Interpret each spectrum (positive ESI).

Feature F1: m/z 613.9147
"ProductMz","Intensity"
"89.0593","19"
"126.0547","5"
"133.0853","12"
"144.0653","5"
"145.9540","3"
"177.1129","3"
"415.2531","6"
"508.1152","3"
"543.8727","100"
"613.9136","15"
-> By mass alone: 144.0653 C6H10NO3+, 126.0547 C6H8NO2+, 89.0593 C4H9O2+. Often a marker: 89.0593 (polyethylene glycol unit); isomers are possible. tR 531 s.

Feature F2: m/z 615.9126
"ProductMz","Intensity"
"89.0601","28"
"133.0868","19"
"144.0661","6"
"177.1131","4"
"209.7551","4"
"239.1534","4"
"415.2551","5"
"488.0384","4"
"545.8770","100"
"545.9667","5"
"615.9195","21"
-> By mass alone: 144.0661 C6H10NO3+, 89.0601 C4H9O2+. Often a marker: 89.0601 (polyethylene glycol unit); isomers are possible. tR 531 s.

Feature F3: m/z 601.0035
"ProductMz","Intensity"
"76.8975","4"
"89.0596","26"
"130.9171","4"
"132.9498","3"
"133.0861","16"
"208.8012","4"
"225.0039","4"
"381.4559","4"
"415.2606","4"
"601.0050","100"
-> By mass alone: 89.0596 C4H9O2+. Often a marker: 89.0596 (polyethylene glycol unit); isomers are possible. tR 536 s.

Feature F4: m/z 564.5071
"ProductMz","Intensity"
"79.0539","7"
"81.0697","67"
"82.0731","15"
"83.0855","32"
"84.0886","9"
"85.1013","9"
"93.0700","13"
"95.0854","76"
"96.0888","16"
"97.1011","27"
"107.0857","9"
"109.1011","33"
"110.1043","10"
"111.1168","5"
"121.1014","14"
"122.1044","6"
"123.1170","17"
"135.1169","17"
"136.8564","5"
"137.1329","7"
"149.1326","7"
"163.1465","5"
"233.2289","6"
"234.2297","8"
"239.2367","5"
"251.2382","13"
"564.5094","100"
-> By mass alone: 149.1326 C11H17+, 137.1329 C10H17+, 135.1169 C10H15+, 123.1170 C9H15+, 121.1014 C9H13+, 111.1168 C8H15+, 109.1011 C8H13+, 107.0857 C8H11+, 97.1011 C7H13+, 95.0854 C7H11+, 93.0700 C7H9+, 85.1013 C6H13+, 83.0855 C6H11+, 81.0697 C6H9+, 79.0539 C6H7+. tR 537 s.

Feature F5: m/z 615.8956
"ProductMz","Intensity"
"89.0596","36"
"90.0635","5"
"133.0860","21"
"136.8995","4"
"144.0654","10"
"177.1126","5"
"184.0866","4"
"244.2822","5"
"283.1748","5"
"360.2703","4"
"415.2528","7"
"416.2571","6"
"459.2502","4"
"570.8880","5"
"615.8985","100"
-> By mass alone: 144.0654 C6H10NO3+, 89.0596 C4H9O2+. Often a marker: 89.0596 (polyethylene glycol unit); isomers are possible. tR 541 s.

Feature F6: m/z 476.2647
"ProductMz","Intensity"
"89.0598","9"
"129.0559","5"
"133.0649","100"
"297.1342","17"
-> Ion formula probably C26H38NO7+. Estimated probability 0.75. tR 543 s.
Assigned peaks: m/z 297.1342 C15H21O6+ (C11H17NO lost) | m/z 133.0649 C9H9O+

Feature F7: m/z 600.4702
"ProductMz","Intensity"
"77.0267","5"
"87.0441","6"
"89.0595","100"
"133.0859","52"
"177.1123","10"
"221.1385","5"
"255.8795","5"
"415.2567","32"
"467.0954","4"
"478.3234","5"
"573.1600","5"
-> Likely Polidocanol, CCCCCCCCCCCCOCCOCCOCCOCCOCCOCCOCCOCCOCCO or a close isomer (C30H62O10, [M+NH4]+). Likely class: Organooxygen compounds. Estimated probability 0.85. tR 548 s.
Assigned peaks: m/z 221.1385 C10H21O5+ | m/z 177.1123 C8H17O4+ | m/z 89.0595 C4H9O2+ | m/z 87.0441 C4H7O2+
Chance of each structure for C30H62O10 [M+NH4]+: Polidocanol, CCCCCCCCCCCCOCCOCCOCCOCCOCCOCCOCCOCCOCCO, p=85% | none of these, p=15%

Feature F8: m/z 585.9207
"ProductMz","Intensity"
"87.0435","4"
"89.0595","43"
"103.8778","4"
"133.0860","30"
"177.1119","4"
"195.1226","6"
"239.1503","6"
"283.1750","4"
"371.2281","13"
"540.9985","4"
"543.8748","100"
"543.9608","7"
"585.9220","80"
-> By mass alone: 89.0595 C4H9O2+. Often a marker: 89.0595 (polyethylene glycol unit); isomers are possible. tR 553 s.

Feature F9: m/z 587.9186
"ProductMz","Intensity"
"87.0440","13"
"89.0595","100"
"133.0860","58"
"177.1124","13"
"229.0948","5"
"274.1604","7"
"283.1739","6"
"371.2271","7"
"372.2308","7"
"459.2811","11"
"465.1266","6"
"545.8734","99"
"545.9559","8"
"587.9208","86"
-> By mass alone: 89.0595 C4H9O2+, 87.0440 C4H7O2+. Often a marker: 89.0595 (polyethylene glycol unit); isomers are possible. tR 553 s.

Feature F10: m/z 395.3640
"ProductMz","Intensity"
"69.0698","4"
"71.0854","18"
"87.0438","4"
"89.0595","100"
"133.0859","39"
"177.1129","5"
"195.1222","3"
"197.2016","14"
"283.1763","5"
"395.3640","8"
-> Composition C24H47N2O2+; not identified further. A better scan would help confirm this. Estimated probability 0.91. tR 558 s.
Assigned peaks: m/z 395.3640 precursor | m/z 197.2016 C12H25N2+ (C12H22O2 lost) | m/z 71.0854 C5H11+

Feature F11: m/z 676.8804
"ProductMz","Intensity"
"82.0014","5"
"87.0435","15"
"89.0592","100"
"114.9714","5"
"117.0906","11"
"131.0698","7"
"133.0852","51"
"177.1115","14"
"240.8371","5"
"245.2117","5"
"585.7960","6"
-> By mass alone: 89.0592 C4H9O2+, 87.0435 C4H7O2+. Often a marker: 89.0592 (polyethylene glycol unit); isomers are possible. tR 562 s.

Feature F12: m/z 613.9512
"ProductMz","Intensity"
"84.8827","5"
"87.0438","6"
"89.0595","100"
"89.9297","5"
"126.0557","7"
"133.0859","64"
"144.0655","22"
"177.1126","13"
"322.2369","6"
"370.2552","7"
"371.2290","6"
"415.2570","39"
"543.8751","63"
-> By mass alone: 144.0655 C6H10NO3+, 89.0595 C4H9O2+, 87.0438 C4H7O2+. Often a marker: 89.0595 (polyethylene glycol unit); isomers are possible. tR 566 s.

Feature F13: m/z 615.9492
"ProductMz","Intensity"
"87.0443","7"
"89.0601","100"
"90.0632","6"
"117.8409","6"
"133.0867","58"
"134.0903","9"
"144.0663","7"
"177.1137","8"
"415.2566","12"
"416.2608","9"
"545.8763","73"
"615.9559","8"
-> By mass alone: 89.0601 C4H9O2+, 87.0443 C4H7O2+. Often a marker: 89.0601 (polyethylene glycol unit); isomers are possible. tR 566 s.

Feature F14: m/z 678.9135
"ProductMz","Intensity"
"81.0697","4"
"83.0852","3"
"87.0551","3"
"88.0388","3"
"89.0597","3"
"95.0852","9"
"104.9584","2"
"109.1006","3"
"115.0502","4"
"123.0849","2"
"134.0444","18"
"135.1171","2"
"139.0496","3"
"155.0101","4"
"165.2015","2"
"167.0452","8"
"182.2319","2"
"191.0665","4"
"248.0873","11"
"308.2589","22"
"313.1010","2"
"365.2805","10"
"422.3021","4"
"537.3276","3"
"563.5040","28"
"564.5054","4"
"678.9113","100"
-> By mass alone: 139.0496 C6H7N2O2+, 135.1171 C10H15+, 115.0502 C4H7N2O2+, 109.1006 C8H13+, 95.0852 C7H11+, 89.0597 C4H9O2+, 88.0388 C3H6NO2+, 87.0551 C3H7N2O+, 83.0852 C6H11+, 81.0697 C6H9+. tR 578 s.

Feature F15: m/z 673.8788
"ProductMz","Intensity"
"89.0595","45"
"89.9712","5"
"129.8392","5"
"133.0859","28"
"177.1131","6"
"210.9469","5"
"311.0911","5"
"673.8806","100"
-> By mass alone: 89.0595 C4H9O2+. Often a marker: 89.0595 (polyethylene glycol unit); isomers are possible. tR 593 s.

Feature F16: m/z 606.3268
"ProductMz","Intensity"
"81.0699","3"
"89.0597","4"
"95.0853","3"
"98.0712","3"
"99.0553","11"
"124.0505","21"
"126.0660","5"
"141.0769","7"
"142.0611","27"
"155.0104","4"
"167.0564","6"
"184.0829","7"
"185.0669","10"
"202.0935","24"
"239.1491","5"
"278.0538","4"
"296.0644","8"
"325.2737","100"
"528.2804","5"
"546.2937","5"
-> By mass alone: 142.0611 C5H8N3O2+, 141.0769 C5H9N4O+, 126.0660 C5H8N3O+, 124.0505 C5H6N3O+, 99.0553 C4H7N2O+. tR 614 s.

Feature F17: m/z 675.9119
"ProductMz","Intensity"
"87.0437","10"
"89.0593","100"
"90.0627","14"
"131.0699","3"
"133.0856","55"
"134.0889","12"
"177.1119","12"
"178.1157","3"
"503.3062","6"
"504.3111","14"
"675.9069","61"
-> By mass alone: 89.0593 C4H9O2+, 87.0437 C4H7O2+. Often a marker: 89.0593 (polyethylene glycol unit); isomers are possible. tR 626 s.

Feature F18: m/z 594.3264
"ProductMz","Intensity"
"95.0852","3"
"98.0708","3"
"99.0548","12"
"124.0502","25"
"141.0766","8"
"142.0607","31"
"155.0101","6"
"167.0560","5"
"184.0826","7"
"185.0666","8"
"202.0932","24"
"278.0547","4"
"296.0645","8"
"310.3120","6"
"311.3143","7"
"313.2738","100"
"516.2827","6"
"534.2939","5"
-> By mass alone: 142.0607 C5H8N3O2+, 141.0766 C5H9N4O+, 124.0502 C5H6N3O+, 99.0548 C4H7N2O+. tR 629 s.

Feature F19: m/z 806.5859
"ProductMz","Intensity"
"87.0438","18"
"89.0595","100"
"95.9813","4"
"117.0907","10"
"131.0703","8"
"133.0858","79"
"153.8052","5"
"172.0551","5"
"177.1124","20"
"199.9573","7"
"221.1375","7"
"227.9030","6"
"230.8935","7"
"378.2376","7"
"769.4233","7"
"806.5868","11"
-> Ion C39H84NO15+, likely [M+NH4]+ of C39H80O15; structure open. Likely class: Organooxygen compounds. Estimated probability 0.72. tR 630 s.
Assigned peaks: m/z 806.5868 precursor | m/z 221.1375 C10H21O5+ | m/z 177.1124 C8H17O4+ | m/z 131.0703 C6H11O3+ | m/z 117.0907 C6H13O2+ | m/z 89.0595 C4H9O2+ | m/z 87.0438 C4H7O2+
Chance of each structure for C39H80O15 [M+NH4]+: CCCCCCCCCCCOCCOCCOCCOCCOCCOCCOCCOCCOCCOCCOCCOCCOCCOCCO, p=30% | none of these, p=70%

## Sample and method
Organism: Burkholderia
MS platform: Orbitrap ID-X
Extract: methanol pellet extraction
Method: Orbitrap ID-X LC-MS/MS
Dataset: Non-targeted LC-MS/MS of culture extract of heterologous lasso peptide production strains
Keywords: Lasso Peptides, Heterologous Production, Natural Products
MassIVE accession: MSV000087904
